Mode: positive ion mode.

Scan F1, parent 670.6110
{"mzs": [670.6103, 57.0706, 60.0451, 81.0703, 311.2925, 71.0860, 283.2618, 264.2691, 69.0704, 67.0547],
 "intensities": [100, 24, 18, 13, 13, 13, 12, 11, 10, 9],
 "annotation": ["precursor", "C4H9+", "C2H6NO+", "C6H9+", "", "C5H11+", "", "C18H34N+", "C5H9+", "C5H7+"]}
ID: Probably Cer 42:2;O2, C42H81NO3, as [M+Na]+. This ion alone may not settle the call. RT 3.9 min.

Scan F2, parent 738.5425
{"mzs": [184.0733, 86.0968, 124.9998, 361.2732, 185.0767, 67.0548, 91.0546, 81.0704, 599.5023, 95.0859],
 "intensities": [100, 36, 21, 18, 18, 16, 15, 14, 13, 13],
 "annotation": ["C5H15NO4P+", "C5H12N+", "C2H6O4P+", "C23H37O3+", "", "C5H7+", "C7H7+", "C6H9+", "C39H67O4+ (C3H10NO3P lost)", "C7H11+"]}
ID: Probably PC O-34:5, C42H76NO7P, as [M+H]+. RT 3.9 min.

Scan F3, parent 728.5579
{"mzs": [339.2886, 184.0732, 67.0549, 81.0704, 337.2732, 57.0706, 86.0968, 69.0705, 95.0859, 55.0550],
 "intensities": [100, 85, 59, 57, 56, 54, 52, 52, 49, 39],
 "annotation": ["", "C5H15NO4P+", "C5H7+", "C6H9+", "C21H37O3+", "C4H9+", "C5H12N+", "C5H9+", "C7H11+", "C4H7+"]}
ID: Composition C41H79NO7P+; not identified further. Class: Glycerophospholipids. RT 3.9 min.

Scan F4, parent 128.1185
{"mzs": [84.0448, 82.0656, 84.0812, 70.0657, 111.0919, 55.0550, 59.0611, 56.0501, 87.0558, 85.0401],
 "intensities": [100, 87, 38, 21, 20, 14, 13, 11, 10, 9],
 "annotation": ["", "C5H8N+ (CH6N2 lost)", "C5H10N+ (CH4N2 lost)", "C4H8N+ (C2H6N2 lost)", "C6H11N2+ (NH3 lost)", "C4H7+ (C2H7N3 lost)", "C2H7N2+ (C4H7N lost)", "C3H6N+ (C3H8N2 lost)", "", ""]}
ID: Composition C6H14N3+; not identified further. RT 3.9 min.

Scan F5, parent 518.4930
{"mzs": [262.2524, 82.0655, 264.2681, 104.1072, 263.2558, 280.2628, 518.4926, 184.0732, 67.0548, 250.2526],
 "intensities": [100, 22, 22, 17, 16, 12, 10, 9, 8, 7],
 "annotation": ["C18H32N+", "C5H8N+", "C18H34N+", "C5H14NO+", "", "", "precursor", "", "C5H7+", "C17H32N+"]}
ID: A weak lead: Cer 34:2;O2, C34H65NO3, [M+H-H2O]+. RT 4.0 min.

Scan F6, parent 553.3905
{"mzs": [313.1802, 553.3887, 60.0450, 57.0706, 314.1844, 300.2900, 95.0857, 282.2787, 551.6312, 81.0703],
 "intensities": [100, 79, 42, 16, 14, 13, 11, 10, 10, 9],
 "annotation": ["C15H30NaO3S+", "precursor", "", "C4H9+", "", "", "C7H11+", "", "", "C6H9+"]}
ID: Ion formula probably C30H58NaO5S+. A better scan would help confirm this. RT 3.9 min.
Possible structures for C30H58O5S [M+Na]+ (probability): Didodecyl 3,3'-sulphinylbispropionate, CCCCCCCCCCCCOC(=O)CC[S+]([O-])CCC(=O)OCCCCCCCCCCCC: 0.24; not listed: 0.76

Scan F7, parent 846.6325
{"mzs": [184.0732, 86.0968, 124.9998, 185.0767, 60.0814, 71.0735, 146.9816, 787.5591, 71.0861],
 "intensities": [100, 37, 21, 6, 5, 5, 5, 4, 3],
 "annotation": ["", "C5H12N+", "", "", "C3H10N+", "", "C2H5NaO4P+", "", ""]}
ID: Ion formula probably C48H90NNaO7P+. Class: Glycerophospholipids. This ion alone may not settle the call. RT 3.9 min.

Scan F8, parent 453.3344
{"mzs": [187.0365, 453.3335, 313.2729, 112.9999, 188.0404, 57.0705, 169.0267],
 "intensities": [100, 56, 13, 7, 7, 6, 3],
 "annotation": ["C9H8NaO3+", "precursor", "", "", "", "C4H9+", ""]}
ID: Ion formula probably C28H46NaO3+. This ion alone may not settle the call. RT 3.9 min.

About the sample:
Species: Mus musculus
Mass spectrometer: Q Exactive Plus
Material: large intestine tissue
Intestine segment position: C
Time: 10 days of treatment
Treatment: carnitine
Health: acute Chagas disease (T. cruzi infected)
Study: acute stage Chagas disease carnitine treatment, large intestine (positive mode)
